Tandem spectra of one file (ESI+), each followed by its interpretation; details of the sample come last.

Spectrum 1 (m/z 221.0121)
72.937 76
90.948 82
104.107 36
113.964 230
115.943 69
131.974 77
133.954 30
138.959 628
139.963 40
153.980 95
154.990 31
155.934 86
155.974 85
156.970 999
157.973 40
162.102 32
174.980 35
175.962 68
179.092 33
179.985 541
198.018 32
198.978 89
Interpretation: Likely inorganic or metal-containing ion. RT = 547 s

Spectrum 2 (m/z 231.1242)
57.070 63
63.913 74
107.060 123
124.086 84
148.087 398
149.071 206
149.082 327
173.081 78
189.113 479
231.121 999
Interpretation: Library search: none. Candidate ion formulas, none certain: C12H15N4O+ (78% of fragment height). If right, neutral C12H14N4O, [M+H]+. Assuming C12H15N4O+: fragments: 189.113 C10H13N4+, 149.082 C7H9N4+, 149.071 C8H9N2O+, 148.087 C8H10N3+, 124.086 C6H10N3+, 107.060 C6H7N2+, 57.070 C4H9+. Losses from the precursor: C2H2O to 189.113. RT = 513 s

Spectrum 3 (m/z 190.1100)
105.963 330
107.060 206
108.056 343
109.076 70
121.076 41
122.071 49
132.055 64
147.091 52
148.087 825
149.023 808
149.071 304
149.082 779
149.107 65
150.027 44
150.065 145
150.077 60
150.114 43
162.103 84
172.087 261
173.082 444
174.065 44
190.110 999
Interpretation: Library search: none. No confident formula. Small ions: 162.103 C9H12N3+, 150.077 C6H8N5+, 149.107 C9H13N2+, 149.082 C7H9N4+, 148.087 C8H10N3+, 147.091 C9H11N2+, 132.055 C7H6N3+, 122.071 C6H8N3+, 109.076 C6H9N2+, 108.056 C5H6N3+, 107.060 C6H7N2+. RT = 521 s

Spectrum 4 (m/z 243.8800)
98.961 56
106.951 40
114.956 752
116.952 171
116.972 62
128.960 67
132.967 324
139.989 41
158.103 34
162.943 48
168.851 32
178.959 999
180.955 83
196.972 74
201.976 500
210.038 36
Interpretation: Likely inorganic or metal-containing ion. RT = 579 s

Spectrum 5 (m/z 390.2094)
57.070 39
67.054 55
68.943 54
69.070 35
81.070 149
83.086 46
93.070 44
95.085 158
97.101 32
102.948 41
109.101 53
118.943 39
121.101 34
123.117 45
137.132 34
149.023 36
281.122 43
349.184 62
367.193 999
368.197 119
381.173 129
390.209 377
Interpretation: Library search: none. No confident formula. Small ions: 109.101 C8H13+, 95.085 C7H11+, 81.070 C6H9+, 67.054 C5H7+. RT = 532 s

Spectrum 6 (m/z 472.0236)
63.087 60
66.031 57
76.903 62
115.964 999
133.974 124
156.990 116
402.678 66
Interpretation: Likely inorganic or metal-containing ion. RT = 652 s

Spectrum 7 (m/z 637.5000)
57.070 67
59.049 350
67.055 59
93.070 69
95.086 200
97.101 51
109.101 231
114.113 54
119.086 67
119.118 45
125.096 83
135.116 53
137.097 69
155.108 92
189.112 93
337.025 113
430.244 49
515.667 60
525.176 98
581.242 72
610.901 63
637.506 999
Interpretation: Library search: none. Candidate ion formulas, none certain: C36H70NaO7+ (70% of fragment height). Small ions: 137.097 C9H13O+, 135.116 C10H15+, 125.096 C8H13O+, 119.118 C5H15N2O+, 119.086 C9H11+, 109.101 C8H13+, 97.101 C7H13+, 95.086 C7H11+, 93.070 C7H9+, 67.055 C5H7+, 59.049 C3H7O+, 57.070 C4H9+. RT = 515 s

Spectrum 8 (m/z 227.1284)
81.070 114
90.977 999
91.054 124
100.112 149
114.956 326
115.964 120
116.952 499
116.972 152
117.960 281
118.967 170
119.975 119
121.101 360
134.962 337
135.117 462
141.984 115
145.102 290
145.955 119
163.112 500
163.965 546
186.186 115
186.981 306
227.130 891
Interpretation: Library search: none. No confident formula. Losses from the precursor: CH2O2 + H2O to 163.112, C6H10O4 to 81.070. Small ions: 163.112 C11H15O+, 135.117 C10H15+, 121.101 C9H13+, 91.054 C7H7+, 81.070 C6H9+. RT = 549 s

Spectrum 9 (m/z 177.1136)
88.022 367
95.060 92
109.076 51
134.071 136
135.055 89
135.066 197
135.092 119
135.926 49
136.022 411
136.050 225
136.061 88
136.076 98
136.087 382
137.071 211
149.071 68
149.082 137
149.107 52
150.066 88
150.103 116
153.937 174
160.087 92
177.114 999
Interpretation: Tentative composition C9H13N4+. A better scan would help confirm this. RT = 553 s

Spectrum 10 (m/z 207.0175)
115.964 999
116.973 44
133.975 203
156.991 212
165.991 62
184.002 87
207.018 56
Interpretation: Likely inorganic or metal-containing ion. RT = 621 s

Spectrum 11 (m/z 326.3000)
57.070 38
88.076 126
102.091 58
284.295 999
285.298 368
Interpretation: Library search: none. No confident formula. Small ions: 102.091 C5H12NO+, 88.076 C4H10NO+. RT = 499 s

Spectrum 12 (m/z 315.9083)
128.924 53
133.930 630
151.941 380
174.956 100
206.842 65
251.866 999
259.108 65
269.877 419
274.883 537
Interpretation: Likely inorganic or metal-containing ion. RT = 579 s

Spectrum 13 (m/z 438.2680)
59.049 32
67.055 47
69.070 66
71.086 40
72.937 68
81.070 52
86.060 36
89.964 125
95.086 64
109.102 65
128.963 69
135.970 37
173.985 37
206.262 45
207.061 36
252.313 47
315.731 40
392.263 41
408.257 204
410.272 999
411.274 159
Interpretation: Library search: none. Candidate ion formulas, none certain: C24H40NO4S+ (70% of fragment height). If right, neutral C24H39NO4S, [M+H]+. Assuming C24H40NO4S+: main product ions: 410.272 C23H40NO3S+, 408.257 C23H38NO3S+, 392.263 C23H38NO2S+, 128.963 C4HO3S+, 109.102 C8H13+, 95.086 C7H11+, 89.964 CNO2S+, 81.070 C6H9+, 69.070 C5H9+, 67.055 C5H7+. Losses from the precursor: CH2O to 408.257. RT = 543 s

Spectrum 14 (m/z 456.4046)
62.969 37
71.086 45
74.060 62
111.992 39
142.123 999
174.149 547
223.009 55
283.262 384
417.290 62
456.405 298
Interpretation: Tentative composition C27H54NO4+. RT = 563 s.
Annotated peaks: 71.086 = C5H11+; 74.060 = C3H8NO+; 142.123 = C8H16NO+; 174.149 = C9H20NO2+; 456.405 = precursor

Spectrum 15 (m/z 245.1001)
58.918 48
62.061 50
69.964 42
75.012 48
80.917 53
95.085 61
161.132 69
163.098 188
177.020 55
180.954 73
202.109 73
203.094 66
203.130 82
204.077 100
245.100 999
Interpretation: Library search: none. No confident formula. Small ions: 163.098 C8H11N4+, 95.085 C7H11+. RT = 560 s

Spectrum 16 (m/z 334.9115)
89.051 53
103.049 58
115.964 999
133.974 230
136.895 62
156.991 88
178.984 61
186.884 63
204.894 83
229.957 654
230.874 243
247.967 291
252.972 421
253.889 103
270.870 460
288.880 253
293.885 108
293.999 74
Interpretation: Likely inorganic or metal-containing ion. RT = 587 s

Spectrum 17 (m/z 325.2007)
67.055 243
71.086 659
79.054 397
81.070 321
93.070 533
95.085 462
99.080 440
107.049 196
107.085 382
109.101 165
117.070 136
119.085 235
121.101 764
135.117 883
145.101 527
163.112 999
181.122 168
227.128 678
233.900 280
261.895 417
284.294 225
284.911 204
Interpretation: Tentative composition C18H29O5+. RT = 534 s.
Annotated peaks: 67.055 = C5H7+; 71.086 = C5H11+; 79.054 = C6H7+; 81.070 = C6H9+; 93.070 = C7H9+; 95.085 = C7H11+; 99.080 = C6H11O+; 107.049 = C7H7O+; 107.085 = C8H11+; 109.101 = C8H13+; 117.070 = C9H9+; 119.085 = C9H11+; 121.101 = C9H13+; 135.117 = C10H15+ loss of C8H14O5; 145.101 = C11H13+ loss of C7H16O5; 163.112 = C11H15O+ loss of C7H14O4; 181.122 = C11H17O2+ loss of C7H12O3; 227.128 = C12H19O4+ loss of C6H10O

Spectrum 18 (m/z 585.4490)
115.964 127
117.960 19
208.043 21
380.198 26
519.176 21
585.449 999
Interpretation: Ion formula C35H62NaO5+; adduct and structure open. Another ion of the same compound would help confirm this. RT = 624 s

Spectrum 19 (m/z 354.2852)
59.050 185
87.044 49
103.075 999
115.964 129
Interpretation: C17H40NO6+; most likely C17H36O6 as [M+NH4]+. No structure assigned. Likely class: Organooxygen compounds. A better scan would help confirm this. RT = 626 s.
Chance of each structure for C17H36O6 [M+NH4]+: CCCCOCCOCCOCOCCOCCOCCCC, p=0.38; not listed, p=0.62
Annotated peaks: 59.050 = C3H7O+; 87.044 = C4H7O2+; 103.075 = C5H11O2+

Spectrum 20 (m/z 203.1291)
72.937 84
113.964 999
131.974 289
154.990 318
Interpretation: Tentative composition C11H15N4+. Another ion of the same compound would help confirm this. Some main peaks are unassigned, so the spectrum may be mixed. RT = 541 s

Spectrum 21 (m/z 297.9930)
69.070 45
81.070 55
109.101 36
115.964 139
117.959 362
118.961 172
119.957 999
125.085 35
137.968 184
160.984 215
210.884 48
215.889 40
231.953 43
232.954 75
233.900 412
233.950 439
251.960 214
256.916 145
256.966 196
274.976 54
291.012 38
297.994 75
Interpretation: Likely inorganic or metal-containing ion. RT = 584 s

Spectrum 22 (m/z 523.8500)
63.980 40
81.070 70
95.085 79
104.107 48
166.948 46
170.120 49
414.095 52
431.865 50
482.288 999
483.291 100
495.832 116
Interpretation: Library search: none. No confident formula. Small ions: 95.085 C7H11+, 81.070 C6H9+. RT = 550 s

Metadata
Organism: Mus musculus
Mass spectrometer: Q Exactive
Material: serum
Strain: C57BL/6N
Extract: methanol-water (4:1)
Treatment: sleep deprivation
Method: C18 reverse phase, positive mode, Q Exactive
Title: ONR Primary - plasma
